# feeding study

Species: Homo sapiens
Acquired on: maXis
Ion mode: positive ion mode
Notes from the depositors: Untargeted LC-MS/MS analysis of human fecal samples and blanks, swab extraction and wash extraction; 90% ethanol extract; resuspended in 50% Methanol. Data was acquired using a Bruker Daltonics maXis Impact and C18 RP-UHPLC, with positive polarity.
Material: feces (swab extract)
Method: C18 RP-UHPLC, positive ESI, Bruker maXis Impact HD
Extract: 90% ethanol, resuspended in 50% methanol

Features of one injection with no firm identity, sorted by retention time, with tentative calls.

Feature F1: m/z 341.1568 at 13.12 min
peaks = [(95.0478,7),(107.0853,9,"C8H11+"),(109.0991,7),(121.0629,9),(121.0997,9),(123.0413,39),(123.0810,19),(137.0584,12),(137.0956,9),(139.0770,9,"C8H11O2+"),(163.0749,9,"C10H11O2+"),(167.0686,7),(177.0932,7),(181.0815,23),(183.0632,66),(191.0680,8,"C9H12NaO3+"),(193.0834,12),(197.0776,12),(197.1124,8),(205.0854,7),(207.1004,7),(209.0787,100),(210.0809,8),(211.0948,18),(213.1096,8,"C9H18NaO4+"),(223.0957,8),(235.1304,11),(237.1105,9),(253.1427,8),(255.1183,13),(265.1006,7),(281.1013,7,"C12H18NaO6+ loss of C3H8O"),(293.1333,9,"C14H22NaO5+ loss of CH4O2"),(339.1415,21),(339.1779,16),(341.1574,39,"C15H26NaO7+ (precursor)")]
Best ion formula, uncertain: C15H26NaO7+. The call may need more than this one scan.

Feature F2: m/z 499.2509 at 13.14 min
peaks = [(121.0626,33),(123.0413,100),(123.0807,22),(124.0866,22),(137.0577,55),(139.0715,25,"C6H12NaO2+"),(151.0737,22),(177.0887,23),(179.0680,54),(179.1038,31,"C9H16NaO2+"),(181.0829,95),(183.0618,36),(193.0830,34),(195.0992,78),(197.0784,55),(209.0780,45),(211.0939,26,"C9H16NaO4+"),(223.0945,63),(235.1300,48),(237.1096,93),(239.0912,30),(239.1254,21),(251.1251,49),(253.1032,41),(253.1420,41),(255.1197,80),(267.1198,57),(269.1361,22),(283.1155,24),(293.1342,25,"C14H22NaO5+"),(293.1734,21),(295.1526,53),(309.1686,32),(311.1470,27),(325.1621,30),(497.2704,57)]
Best ion formula, uncertain: C23H40NaO10+. This scan alone may not settle the call.

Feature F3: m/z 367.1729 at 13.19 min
peaks = [(121.0623,26),(123.0419,72),(123.0805,24),(137.0566,29),(152.0714,19),(163.0728,18,"C8H12NaO2+"),(165.0516,24,"C7H10NaO3+"),(177.0894,26),(179.0673,57),(179.1046,20,"C9H16NaO2+"),(181.0839,49),(183.0633,37),(191.0681,13,"C9H12NaO3+"),(193.0828,37),(195.0987,31),(197.1135,12,"C9H18NaO3+"),(209.0784,65),(221.1145,16,"C11H18NaO3+"),(223.0950,31),(235.1296,18),(237.1103,100),(251.1259,13),(255.1182,11),(277.1398,15,"C14H22NaO4+ loss of C3H6O3"),(279.1559,15,"C14H24NaO4+ loss of C3H4O3"),(281.1366,13),(293.1405,16,"C16H21O5+ loss of CH7NaO2"),(295.1536,14),(307.1523,29,"C15H24NaO5+ loss of C2H4O2"),(309.1682,28),(311.1440,14,"C14H24NaO6+ loss of C3H4O"),(311.1834,13),(337.1281,13,"C15H22NaO7+ loss of C2H6"),(365.1564,24),(365.1905,32),(367.1726,42,"C17H28NaO7+ (precursor)")]
Best ion formula, uncertain: C17H28NaO7+. The call may need more than this one scan.

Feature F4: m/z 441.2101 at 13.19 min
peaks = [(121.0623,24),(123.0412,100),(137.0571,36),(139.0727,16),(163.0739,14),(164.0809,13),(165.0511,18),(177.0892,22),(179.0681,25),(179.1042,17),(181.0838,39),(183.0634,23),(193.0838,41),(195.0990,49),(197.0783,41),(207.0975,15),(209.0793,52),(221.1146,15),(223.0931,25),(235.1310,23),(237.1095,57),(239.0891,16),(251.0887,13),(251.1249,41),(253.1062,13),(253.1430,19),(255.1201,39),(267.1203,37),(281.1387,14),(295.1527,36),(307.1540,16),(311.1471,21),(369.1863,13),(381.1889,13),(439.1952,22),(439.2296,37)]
Losses from the precursor: C2H4O2 to 381.1889. No formula scored well. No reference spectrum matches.

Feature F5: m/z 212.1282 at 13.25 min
peaks = [(83.0855,5,"C6H11+"),(91.0543,11,"C7H7+"),(93.0699,28,"C7H9+"),(95.0489,6,"C6H7O+"),(95.0844,23,"C7H11+"),(96.0808,45,"C6H10N+"),(97.0640,31,"C6H9O+"),(98.0601,25,"C5H8NO+"),(99.0447,7,"C5H7O2+"),(100.0751,8,"C5H10NO+"),(105.0700,11,"C8H9+"),(107.0869,11,"C8H11+"),(108.0820,15,"C7H10N+"),(109.1014,14,"C8H13+"),(110.0955,100,"C7H12N+"),(111.0813,56,"C7H11O+"),(112.0747,16,"C6H10NO+"),(113.0584,6,"C6H9O2+ loss of C5H9NO"),(123.0814,15),(125.0928,7),(134.0993,5),(135.0777,6),(136.1109,7,"C9H14N+ loss of C2H4O3"),(137.0958,59),(152.1089,23),(153.0925,9,"C9H13O2+ loss of C2H5NO"),(154.1228,9,"C9H16NO+ loss of C2H2O2"),(169.1332,17),(170.1193,8,"C9H16NO2+ loss of C2H2O"),(170.1892,32),(171.1920,9),(196.1115,6)]
The ion is C11H18NO3+. This scan alone may not settle the call.

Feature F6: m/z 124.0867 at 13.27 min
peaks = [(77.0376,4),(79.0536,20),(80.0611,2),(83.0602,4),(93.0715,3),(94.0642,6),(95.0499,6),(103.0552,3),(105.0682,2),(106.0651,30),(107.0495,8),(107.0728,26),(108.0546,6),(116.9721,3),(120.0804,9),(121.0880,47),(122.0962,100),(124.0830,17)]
Best ion formula, uncertain: C6H10N3+. This scan alone may not settle the call. Much of the strong signal is not assigned to this ion.

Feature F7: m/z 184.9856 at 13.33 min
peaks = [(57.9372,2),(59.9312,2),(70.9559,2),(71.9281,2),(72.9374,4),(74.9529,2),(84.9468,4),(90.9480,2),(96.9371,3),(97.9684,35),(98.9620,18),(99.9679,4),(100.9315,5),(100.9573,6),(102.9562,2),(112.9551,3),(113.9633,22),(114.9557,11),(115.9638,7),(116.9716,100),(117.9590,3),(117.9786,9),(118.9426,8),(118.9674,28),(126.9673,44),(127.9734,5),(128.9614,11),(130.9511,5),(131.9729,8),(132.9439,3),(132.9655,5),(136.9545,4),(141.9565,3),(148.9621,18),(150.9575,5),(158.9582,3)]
Likely inorganic or metal-containing ion.

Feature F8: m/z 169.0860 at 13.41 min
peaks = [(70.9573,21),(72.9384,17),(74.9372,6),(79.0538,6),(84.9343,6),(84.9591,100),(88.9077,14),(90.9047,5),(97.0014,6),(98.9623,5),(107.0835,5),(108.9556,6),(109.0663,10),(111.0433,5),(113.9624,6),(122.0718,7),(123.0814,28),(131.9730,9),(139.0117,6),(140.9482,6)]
Best ion formula, uncertain: C9H13O3+. The call may need more than this one scan. Much of the strong signal is not assigned to this ion.

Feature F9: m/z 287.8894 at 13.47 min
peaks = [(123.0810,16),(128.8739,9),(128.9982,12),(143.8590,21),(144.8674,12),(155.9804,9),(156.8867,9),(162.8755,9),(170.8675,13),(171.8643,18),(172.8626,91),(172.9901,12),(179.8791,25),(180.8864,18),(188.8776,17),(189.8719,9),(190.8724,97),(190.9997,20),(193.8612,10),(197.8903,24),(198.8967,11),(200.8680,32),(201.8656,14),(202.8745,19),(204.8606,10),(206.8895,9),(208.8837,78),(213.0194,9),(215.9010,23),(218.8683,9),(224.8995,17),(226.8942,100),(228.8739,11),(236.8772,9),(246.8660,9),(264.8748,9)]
Likely inorganic or metal-containing ion.

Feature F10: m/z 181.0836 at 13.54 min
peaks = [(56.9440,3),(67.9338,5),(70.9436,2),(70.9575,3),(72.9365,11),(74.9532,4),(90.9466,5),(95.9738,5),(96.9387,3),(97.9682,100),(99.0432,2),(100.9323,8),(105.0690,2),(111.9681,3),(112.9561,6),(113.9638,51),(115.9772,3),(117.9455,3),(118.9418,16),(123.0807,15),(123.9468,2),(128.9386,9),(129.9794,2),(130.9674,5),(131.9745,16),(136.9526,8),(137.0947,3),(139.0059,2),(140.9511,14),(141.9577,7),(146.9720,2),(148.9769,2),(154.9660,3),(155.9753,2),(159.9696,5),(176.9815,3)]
Likely inorganic or metal-containing ion.
